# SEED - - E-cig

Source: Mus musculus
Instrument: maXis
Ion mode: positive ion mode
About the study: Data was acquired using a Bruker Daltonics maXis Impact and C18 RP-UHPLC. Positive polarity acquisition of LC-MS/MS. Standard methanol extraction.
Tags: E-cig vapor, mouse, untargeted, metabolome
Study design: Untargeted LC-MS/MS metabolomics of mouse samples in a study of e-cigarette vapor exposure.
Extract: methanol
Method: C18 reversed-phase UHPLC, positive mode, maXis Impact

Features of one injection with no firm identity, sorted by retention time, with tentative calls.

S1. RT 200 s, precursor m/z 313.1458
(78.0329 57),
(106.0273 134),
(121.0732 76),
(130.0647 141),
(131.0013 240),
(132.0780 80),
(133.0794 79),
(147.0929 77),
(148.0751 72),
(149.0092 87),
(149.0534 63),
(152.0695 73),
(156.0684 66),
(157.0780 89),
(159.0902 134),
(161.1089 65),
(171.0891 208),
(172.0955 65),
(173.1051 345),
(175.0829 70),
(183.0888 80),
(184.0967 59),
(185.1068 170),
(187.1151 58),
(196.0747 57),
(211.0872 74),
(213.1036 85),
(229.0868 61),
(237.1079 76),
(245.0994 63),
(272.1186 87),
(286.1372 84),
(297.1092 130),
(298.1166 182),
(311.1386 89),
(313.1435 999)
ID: Small ions: 172.0955 C8H14NO3+, 78.0329 C5H4N+. No confident formula. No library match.

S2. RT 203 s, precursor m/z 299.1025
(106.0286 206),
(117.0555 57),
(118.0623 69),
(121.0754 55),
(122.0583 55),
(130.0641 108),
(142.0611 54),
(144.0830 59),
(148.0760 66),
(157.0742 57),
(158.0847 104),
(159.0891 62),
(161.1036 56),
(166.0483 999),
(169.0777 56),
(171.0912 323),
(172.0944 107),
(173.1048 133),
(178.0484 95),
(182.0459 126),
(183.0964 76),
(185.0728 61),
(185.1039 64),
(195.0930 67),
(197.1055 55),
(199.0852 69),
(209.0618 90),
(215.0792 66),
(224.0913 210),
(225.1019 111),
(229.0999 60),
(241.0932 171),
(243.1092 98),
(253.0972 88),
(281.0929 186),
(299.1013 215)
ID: Mass differences fit H2O to 281.0929, C2H2O3 to 225.1019, C2H8NO4P to 158.0847. Small ions: 157.0742 C10H9N2+, 121.0754 C7H9N2+. No confident formula. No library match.

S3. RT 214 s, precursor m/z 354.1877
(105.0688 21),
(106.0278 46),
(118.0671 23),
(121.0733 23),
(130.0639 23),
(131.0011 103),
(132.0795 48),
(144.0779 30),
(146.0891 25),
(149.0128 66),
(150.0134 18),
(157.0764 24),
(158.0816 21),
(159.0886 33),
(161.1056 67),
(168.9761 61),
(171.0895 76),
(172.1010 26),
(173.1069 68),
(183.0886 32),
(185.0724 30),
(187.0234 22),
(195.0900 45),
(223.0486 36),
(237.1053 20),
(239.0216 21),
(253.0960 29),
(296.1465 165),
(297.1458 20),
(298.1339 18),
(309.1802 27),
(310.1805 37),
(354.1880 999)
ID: Small ions: 105.0688 C8H9+. No confident formula. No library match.

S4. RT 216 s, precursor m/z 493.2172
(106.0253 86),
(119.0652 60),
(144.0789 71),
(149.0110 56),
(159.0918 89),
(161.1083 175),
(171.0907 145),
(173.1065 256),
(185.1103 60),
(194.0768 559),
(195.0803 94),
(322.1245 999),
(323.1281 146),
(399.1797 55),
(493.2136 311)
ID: No confident formula. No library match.

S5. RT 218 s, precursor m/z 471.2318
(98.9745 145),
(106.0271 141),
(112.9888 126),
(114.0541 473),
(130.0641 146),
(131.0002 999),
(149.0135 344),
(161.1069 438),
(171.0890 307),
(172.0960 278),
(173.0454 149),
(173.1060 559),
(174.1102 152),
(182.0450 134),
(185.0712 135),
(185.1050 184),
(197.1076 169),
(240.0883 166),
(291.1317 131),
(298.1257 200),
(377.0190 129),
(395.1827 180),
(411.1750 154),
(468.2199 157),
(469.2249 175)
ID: Small ions: 172.0960 C8H14NO3+, 114.0541 C5H8NO2+. No confident formula. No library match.

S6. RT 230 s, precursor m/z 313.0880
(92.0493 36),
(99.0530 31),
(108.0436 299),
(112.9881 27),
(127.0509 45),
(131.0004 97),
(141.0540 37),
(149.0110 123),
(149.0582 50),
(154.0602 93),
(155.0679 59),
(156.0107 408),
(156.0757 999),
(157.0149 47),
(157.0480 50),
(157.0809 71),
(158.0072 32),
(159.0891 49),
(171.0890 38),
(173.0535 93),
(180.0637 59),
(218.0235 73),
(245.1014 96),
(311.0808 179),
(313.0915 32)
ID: Small ions: 156.0757 C6H10N3O2+, 108.0436 C6H6NO+. No confident formula. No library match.
